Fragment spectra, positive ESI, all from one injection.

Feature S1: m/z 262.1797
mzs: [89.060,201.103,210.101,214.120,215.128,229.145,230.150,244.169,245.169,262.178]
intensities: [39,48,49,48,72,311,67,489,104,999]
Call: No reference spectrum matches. Candidate ion formulas, none certain: C16H24NO2+ (42% of fragment height). Top candidate: [M+H]+ of C16H23NO2. Precursor loses H2O to 244.169. Fragments with one fitting formula: 89.060 C4H9O2+. RT = 5.7 min

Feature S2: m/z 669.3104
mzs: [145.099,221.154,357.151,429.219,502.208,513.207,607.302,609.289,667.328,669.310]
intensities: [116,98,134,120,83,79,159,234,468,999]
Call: Ion formula probably C31H50NaO14+. This scan alone may not settle the call. RT = 5.7 min

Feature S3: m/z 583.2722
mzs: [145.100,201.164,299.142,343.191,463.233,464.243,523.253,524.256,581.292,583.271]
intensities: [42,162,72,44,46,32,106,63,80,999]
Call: Ion formula probably C27H44NaO12+. This scan alone may not settle the call. Confidence 0.84. RT = 5.7 min.
Peak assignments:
201.164: C15H21+
299.142: C22H19O+
463.233: C25H35O8+
523.253: C27H39O10+
524.256: C25H41NaO10+•
583.271: C27H44NaO12+ (precursor)

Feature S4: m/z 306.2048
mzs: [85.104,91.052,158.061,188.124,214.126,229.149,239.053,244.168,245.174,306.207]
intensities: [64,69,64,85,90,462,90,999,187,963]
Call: Ion C18H28NO3+, likely [M+H]+ of C18H27NO3; structure open. This scan alone may not settle the call. Confidence 0.81. RT = 5.7 min.
Ranked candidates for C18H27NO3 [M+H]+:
Droxypropine, CCC(=O)C1(c2ccccc2)CCN(CCOCCO)CC1: 0.38
something else: 0.62
Peak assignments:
244.168: C16H22NO+
306.207: C18H28NO3+ (precursor)

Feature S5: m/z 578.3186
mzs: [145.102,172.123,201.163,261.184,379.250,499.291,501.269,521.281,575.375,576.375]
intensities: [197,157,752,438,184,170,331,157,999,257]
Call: Ion formula probably C27H48NO12+. This scan alone may not settle the call. RT = 5.7 min

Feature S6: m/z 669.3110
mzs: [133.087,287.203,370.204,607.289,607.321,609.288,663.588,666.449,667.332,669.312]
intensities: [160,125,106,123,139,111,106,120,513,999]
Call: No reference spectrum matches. Formula: undetermined. Precursor loses C2H4O2 to 609.288. RT = 5.7 min

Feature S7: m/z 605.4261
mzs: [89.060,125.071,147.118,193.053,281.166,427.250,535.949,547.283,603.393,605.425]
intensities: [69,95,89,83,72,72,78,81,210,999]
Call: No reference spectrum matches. Formula: undetermined. Fragments with one fitting formula: 125.071 C6H9N2O+, 89.060 C4H9O2+. Often a marker: 89.060 (polyethylene glycol unit); isomers are possible. RT = 5.7 min

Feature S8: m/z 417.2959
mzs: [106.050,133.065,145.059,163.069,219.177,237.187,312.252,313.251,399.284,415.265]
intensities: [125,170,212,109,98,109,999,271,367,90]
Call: Ion formula probably C21H41N2O6+. Confidence 0.55. RT = 5.7 min.
Peak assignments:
106.050: C3H8NO3+
133.065: C9H9O+
312.252: C18H34NO3+
399.284: C21H39N2O5+

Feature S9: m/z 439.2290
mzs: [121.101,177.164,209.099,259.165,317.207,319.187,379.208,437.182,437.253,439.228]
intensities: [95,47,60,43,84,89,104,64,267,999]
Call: Ion formula probably C21H36NaO8+. RT = 5.8 min

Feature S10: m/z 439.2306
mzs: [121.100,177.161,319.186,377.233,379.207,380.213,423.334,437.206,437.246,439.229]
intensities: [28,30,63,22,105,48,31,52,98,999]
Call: Ion formula probably C21H36NaO8+. This scan alone may not settle the call. RT = 5.8 min

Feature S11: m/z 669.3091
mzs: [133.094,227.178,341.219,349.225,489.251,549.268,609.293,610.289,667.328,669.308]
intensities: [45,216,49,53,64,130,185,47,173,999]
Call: Ion formula probably C31H50NaO14+. This scan alone may not settle the call. RT = 5.8 min

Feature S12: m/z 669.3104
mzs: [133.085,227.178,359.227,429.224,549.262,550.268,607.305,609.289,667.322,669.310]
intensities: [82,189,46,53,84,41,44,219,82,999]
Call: Ion formula probably C31H50NaO14+. This scan alone may not settle the call. Confidence 0.81. RT = 5.8 min.
Peak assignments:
133.085: C6H13O3+
227.178: C17H23+
429.224: C23H34NaO6+
607.305: C30H48NaO11+
669.310: C31H50NaO14+ (precursor)

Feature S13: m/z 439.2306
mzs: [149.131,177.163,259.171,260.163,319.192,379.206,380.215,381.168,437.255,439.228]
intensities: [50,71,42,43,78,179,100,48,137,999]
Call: Ion formula probably C21H36NaO8+. RT = 5.8 min

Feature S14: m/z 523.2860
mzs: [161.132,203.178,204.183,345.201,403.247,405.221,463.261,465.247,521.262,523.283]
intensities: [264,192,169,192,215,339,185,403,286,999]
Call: Ion formula probably C26H44NaO9+. This scan alone may not settle the call. RT = 5.9 min

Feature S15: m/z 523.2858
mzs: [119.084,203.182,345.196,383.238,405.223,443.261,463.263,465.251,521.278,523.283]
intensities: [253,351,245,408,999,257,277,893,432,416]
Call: Ion formula probably C26H44NaO9+. This scan alone may not settle the call. RT = 5.9 min

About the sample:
Sample origin: Homo sapiens
Instrument: maXis impact HD
Sample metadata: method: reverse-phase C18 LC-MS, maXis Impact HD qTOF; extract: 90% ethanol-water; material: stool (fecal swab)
Data set: American Gut Phase 1 - Metabolomics
